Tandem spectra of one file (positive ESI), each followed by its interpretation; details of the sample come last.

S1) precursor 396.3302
83.0853 89 C6H11+
85.1009 469 C6H13+
87.0437 21
89.0593 999 C4H9O2+
97.1007 19
99.1163 36
107.0698 25
117.0903 16
130.0854 13
133.0853 714 C6H13O3+
141.1631 41 C10H21+
151.0958 62 C6H15O4+
177.1113 130 C8H17O4+
195.1217 47 C8H19O5+
221.1372 15
229.2148 38
239.1478 408 C10H23O6+
273.2408 31
335.2780 17
355.1860 11
379.3037 454 C20H43O6+
Result: [M+NH4]+ of C20H42O6; a weak lead is 2-[2-[2-[2-(2-decoxyethoxy)ethoxy]ethoxy]ethoxy]ethanol, CCCCCCCCCCOCCOCCOCCOCCOCCO or something close to it. Class: Organooxygen compounds. Elutes at 606 s.
Possible structures for C20H42O6 [M+NH4]+ (probability): 2-[2-[2-[2-(2-decoxyethoxy)ethoxy]ethoxy]ethoxy]ethanol, CCCCCCCCCCOCCOCCOCCOCCOCCO, p=0.51 | CCCCC(C)CCCCOCCOCCOCCOCCOCCO, p=0.06 | CCCCCCC(C)CCOCCOCCOCCOCCOCCO, p=0.05 | CC(C)CCCCCCCOCCOCCOCCOCCOCCO, p=0.04 | CCCCCC(C)CCCOCCOCCOCCOCCOCCO, p=0.04 | other, p=0.30

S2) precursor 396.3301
83.0853 50 C6H11+
85.1009 297 C6H13+
87.0438 12
89.0594 999 C4H9O2+
97.1006 16
99.1162 29
105.0695 34
107.0699 30
117.0904 20
133.0853 689 C6H13O3+
141.1632 37
151.0959 62 C6H15O4+
177.1114 131 C8H17O4+
181.1216 14
185.1891 15
195.1217 46 C8H19O5+
221.1375 15
229.2148 43
239.1479 423 C10H23O6+
273.2412 31
314.1520 66
379.3036 349 C20H43O6+
Result: [M+NH4]+ of C20H42O6; a weak lead is 2-[2-[2-[2-(2-decoxyethoxy)ethoxy]ethoxy]ethoxy]ethanol, CCCCCCCCCCOCCOCCOCCOCCOCCO or something close to it. Class: Organooxygen compounds. Elutes at 614 s.
Possible structures for C20H42O6 [M+NH4]+ (probability): 2-[2-[2-[2-(2-decoxyethoxy)ethoxy]ethoxy]ethoxy]ethanol, CCCCCCCCCCOCCOCCOCCOCCOCCO, p=0.51 | CCCCC(C)CCCCOCCOCCOCCOCCOCCO, p=0.06 | CCCCCCC(C)CCOCCOCCOCCOCCOCCO, p=0.05 | CC(C)CCCCCCCOCCOCCOCCOCCOCCO, p=0.04 | CCCCCC(C)CCCOCCOCCOCCOCCOCCO, p=0.04 | other, p=0.30

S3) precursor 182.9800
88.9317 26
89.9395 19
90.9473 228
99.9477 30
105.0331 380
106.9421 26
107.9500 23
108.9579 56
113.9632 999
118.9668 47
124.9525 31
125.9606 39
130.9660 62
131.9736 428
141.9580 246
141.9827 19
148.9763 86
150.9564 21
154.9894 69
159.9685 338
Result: Likely inorganic or metal-containing ion. Elutes at 591 s.

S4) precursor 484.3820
81.0697 55 C6H9+
83.0853 143 C6H11+
85.1009 441 C6H13+
87.0437 21
89.0594 999 C4H9O2+
95.0851 48 C7H11+
97.1012 20
99.1163 14
107.0701 19
107.0856 14
117.0905 70 C6H13O2+
121.1005 21
133.0854 701 C6H13O3+
135.1162 15
137.0955 16
141.1631 19
145.1010 17
147.1165 16
175.1302 14
177.1117 185 C8H17O4+
221.1378 20
229.2147 23
239.1480 22
271.1667 16
273.2409 65
283.1735 26
287.1164 42
302.1893 103
303.1918 218
316.2027 42
317.1633 233
317.2068 72
327.1999 145 C14H31O8+
349.1376 18
447.3472 23
467.3559 267 C24H51O8+
Result: [M+NH4]+ of C24H50O8; a weak lead is CCCCCCCCCCOCCOCCOCCOCCOCCOCCOCCO or something close to it. Class: Organooxygen compounds. Elutes at 602 s.
Possible structures for C24H50O8 [M+NH4]+ (probability): CCCCCCCCCCOCCOCCOCCOCCOCCOCCOCCO, p=0.63 | other, p=0.37

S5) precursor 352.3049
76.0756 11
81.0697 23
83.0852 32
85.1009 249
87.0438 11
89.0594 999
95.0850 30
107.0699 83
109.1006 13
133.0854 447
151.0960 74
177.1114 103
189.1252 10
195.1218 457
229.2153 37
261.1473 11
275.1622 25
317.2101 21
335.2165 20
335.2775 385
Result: Mass differences fit NH3 to 335.2775. Fragments with one fitting formula: 151.0960 C6H15O4+, 133.0854 C6H13O3+, 107.0699 C4H11O3+, 89.0594 C4H9O2+, 85.1009 C6H13+. Commonly read as 133.0854 (polyethylene glycol unit), 89.0594 (polyethylene glycol unit), though other structures fit. Elutes at 620 s.

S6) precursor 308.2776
83.0852 26
85.1009 628 C6H13+
89.0594 820
99.1164 38
107.0698 56 C4H11O3+
133.0853 256
141.1629 20
151.0959 999 C6H15O4+
231.1367 10
291.2514 307 C16H35O4+
Result: [M+NH4]+ of C16H34O4; a weak lead is 2-[2-(2-decoxyethoxy)ethoxy]ethanol, CCCCCCCCCCOCCOCCOCCO or something close to it. Class: Organooxygen compounds. Elutes at 606 s.
Possible structures for C16H34O4 [M+NH4]+ (probability): 2-[2-(2-decoxyethoxy)ethoxy]ethanol, CCCCCCCCCCOCCOCCOCCO, p=0.56 | 2-[2-[2-(8-methylnonoxy)ethoxy]ethoxy]ethanol, CC(C)CCCCCCCOCCOCCOCCO, p=0.11 | other, p=0.33

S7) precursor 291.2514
79.0539 58 C6H7+
81.0697 110 C6H9+
85.1011 172 C6H13+
89.0594 999
91.0540 378 C7H7+
95.0851 268 C7H11+
105.0695 95 C8H9+
107.0696 75 C4H11O3+
109.1008 350 C8H13+
117.0693 79
119.0849 76 C9H11+
121.1005 193 C9H13+
123.0801 52 C8H11O+
123.1161 78 C9H15+
127.1111 305 C8H15O+
129.0692 80
131.0849 181
133.0851 88
133.1010 89 C10H13+
135.0799 87
135.1158 52 C10H15+
145.1004 86
147.1163 88 C11H15+
151.0956 369 C6H15O4+
157.1005 373
175.1109 253
185.1319 207
193.1209 57
199.1471 82
217.1577 87
231.1740 102
249.1839 80
255.2105 80
259.1689 99
273.1828 67
273.2194 256
Result: Best ion formula, uncertain: C16H35O4+. Elutes at 622 s.
Possible structures for C16H34O4 [M+H]+ (probability): 2-[2-(2-decoxyethoxy)ethoxy]ethanol, CCCCCCCCCCOCCOCCOCCO, p=0.13 | Luperox 101, CC(C)(C)OOC(C)(C)CCC(C)(C)OOC(C)(C)C, p=0.05 | 2-[2-[2-(3-methylnonoxy)ethoxy]ethoxy]ethanol, CCCCCCC(C)CCOCCOCCOCCO, p=0.04 | other, p=0.78

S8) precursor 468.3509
81.0696 21
83.0853 80 C6H11+
85.1009 219 C6H13+
87.0438 15
89.0594 131 C4H9O2+
91.0537 16
95.0851 16
97.1007 32
103.0383 20
103.0749 26
117.0541 999 C5H9O3+
125.0954 48 C8H13O+
129.0904 123 C7H13O2+
133.0852 97 C6H13O3+
137.0954 18
147.1008 12
157.1216 71 C9H17O2+
161.0800 84 C7H13O4+
174.1271 16
177.1115 32
229.2154 15
239.1482 24
273.2419 19
311.1680 93 C13H27O8+
327.1384 31
383.2015 93
384.2079 28
Result: Likely CCCCCCCCCCOCCOCCOCCOCCOCCOCC(=O)OC or a close isomer (C23H46O8, [M+NH4]+). Class: Carboxylic acids and derivatives. Elutes at 629 s.
Possible structures for C23H46O8 [M+NH4]+ (probability): CCCCCCCCCCOCCOCCOCCOCCOCCOCC(=O)OC, p=0.70 | other, p=0.30

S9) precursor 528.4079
76.9585 52
81.0697 99 C6H9+
85.1010 261 C6H13+
85.1138 54
87.0435 57 C4H7O2+
89.0595 999 C4H9O2+
93.0696 58 C7H9+
95.0851 77 C7H11+
105.0330 79 C7H5O+
107.0852 100 C8H11+
119.0855 65 C9H11+
121.1013 66 C9H13+
133.0853 668 C6H13O3+
135.0792 54 C9H11O+
145.0852 70 C7H13O3+
145.1005 63 C11H13+
161.0960 69 C11H13O+
173.1323 78 C13H17+
174.1268 547 C12H16N+
177.1112 205 C8H17O4+
177.1261 98 C12H17O+
183.1166 82 C14H15+
193.8214 61
215.1055 57 C14H15O2+
284.1718 73
325.7899 65
342.1068 60
371.2256 87 C16H35O9+
Result: Best ion formula, uncertain: C26H58NO9+. Elutes at 613 s.

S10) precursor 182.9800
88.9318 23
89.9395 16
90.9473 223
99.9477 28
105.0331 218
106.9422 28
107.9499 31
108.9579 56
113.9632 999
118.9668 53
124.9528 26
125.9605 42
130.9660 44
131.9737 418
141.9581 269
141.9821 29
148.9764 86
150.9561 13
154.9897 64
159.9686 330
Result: Likely inorganic or metal-containing ion. Elutes at 598 s.

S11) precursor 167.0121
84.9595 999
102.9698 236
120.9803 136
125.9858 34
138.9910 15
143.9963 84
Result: Likely inorganic or metal-containing ion. Elutes at 560 s.

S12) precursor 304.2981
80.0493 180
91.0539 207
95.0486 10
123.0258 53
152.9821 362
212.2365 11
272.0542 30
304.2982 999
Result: Best ion formula, uncertain: C21H38N+. Elutes at 629 s.

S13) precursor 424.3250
81.0697 91 C6H9+
83.0852 73 C6H11+
85.1010 576 C6H13+
87.0439 163 C4H7O2+
89.0595 442 C4H9O2+
91.0539 84 C7H7+
93.0696 91 C7H9+
95.0850 95 C7H11+
97.1009 189 C7H13+
103.0385 999 C4H7O3+
103.0750 527 C5H11O2+
105.0694 247 C8H9+
107.0850 101 C8H11+
119.0851 74 C9H11+
121.0857 327 C5H13O3+
131.0698 234 C6H11O3+
133.0854 491 C6H13O3+
137.0958 458 C9H13O+
140.9997 175
145.0312 472
147.0643 85 C6H11O4+
165.0906 74 C10H13O2+
169.0677 100
169.1216 232 C10H17O2+
173.0262 277
197.1161 274 C11H17O3+
199.9649 97
201.0936 350
207.1217 314 C9H19O5+
213.9801 78
229.0882 172
235.1168 259
253.1261 466
256.9983 80
375.2149 80
407.2966 101
Result: [M+NH4]+ of C21H42O7; a weak lead is CCCCCCCCCCOCCOCCOCCOCCOCC(=O)OC or something close to it. Class: Carboxylic acids and derivatives. This scan alone may not settle the call. Elutes at 620 s.
Possible structures for C21H42O7 [M+NH4]+ (probability): CCCCCCCCCCOCCOCCOCCOCCOCC(=O)OC, p=0.64 | other, p=0.36

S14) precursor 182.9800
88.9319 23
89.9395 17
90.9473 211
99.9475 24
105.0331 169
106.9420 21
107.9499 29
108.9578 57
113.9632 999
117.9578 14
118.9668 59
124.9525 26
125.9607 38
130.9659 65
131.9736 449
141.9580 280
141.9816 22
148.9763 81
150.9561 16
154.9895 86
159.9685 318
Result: Likely inorganic or metal-containing ion. Elutes at 604 s.

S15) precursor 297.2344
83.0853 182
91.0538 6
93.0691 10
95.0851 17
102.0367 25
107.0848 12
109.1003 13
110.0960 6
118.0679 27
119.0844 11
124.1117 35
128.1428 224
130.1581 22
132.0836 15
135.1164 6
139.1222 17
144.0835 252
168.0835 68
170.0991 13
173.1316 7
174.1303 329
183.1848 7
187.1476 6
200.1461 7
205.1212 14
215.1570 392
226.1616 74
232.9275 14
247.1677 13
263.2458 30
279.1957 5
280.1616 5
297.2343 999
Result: Ranked ion formulas (unconfirmed): C17H33N2S+ (score 0.59, explains 89%). Top candidate: [M+H]+ of C17H32N2S. Under C17H33N2S+: main product ions: 226.1616 C13H24NS+, 215.1570 C11H23N2S+, 174.1303 C9H20NS+, 168.0835 C9H14NS+, 144.0835 C7H14NS+, 139.1222 C8H15N2+, 130.1581 C8H20N+, 128.1428 C8H18N+, 124.1117 C8H14N+, 118.0679 C5H12NS+, 102.0367 C4H8NS+, 95.0851 C7H11+, 83.0853 C6H11+. Elutes at 566 s.

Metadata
Source given for the study: environmental samples
Acquired on: Q Exactive
Preparation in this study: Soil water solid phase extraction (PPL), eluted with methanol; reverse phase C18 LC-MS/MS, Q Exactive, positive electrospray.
Material: soil dissolved organic matter
Method: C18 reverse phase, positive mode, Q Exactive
Extract: solid phase extraction (PPL), methanol
Study: Soil DOM
Repository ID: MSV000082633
